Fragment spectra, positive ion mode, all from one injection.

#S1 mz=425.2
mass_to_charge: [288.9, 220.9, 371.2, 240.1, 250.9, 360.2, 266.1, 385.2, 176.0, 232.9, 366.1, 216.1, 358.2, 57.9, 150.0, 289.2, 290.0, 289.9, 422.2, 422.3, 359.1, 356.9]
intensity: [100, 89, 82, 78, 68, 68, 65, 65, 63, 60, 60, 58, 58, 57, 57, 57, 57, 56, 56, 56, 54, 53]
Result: Best ion formula, uncertain: C24H34KO4+. Another ion of the same compound would help confirm this. Retention time: 8.2 min.

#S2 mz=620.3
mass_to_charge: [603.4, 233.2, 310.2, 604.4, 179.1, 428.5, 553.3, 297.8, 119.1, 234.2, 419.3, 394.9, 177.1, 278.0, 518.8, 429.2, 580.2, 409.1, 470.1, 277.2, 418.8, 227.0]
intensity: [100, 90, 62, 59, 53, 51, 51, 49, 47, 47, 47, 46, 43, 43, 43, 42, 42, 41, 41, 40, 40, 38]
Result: Best ion formula, uncertain: C33H47N3NaO7+. A better scan would help confirm this. Retention time: 5.4 min.

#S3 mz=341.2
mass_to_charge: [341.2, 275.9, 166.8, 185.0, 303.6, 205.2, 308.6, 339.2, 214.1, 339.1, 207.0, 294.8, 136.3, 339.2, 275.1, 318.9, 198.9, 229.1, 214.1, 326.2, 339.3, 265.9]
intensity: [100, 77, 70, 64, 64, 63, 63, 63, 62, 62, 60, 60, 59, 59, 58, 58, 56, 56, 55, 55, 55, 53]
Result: Best ion formula, uncertain: C20H30NaO3+. Another ion of the same compound would help confirm this. Retention time: 6.7 min.

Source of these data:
Source: Cyanobacteria
Acquired on: maXis
Preparation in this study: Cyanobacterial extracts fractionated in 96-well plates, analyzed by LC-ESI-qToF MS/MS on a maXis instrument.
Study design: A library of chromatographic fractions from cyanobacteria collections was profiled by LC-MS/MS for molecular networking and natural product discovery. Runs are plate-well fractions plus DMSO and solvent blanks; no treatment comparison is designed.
Run details: method: LC-ESI-qToF MS/MS, maXis
Project: Cyanobacteria
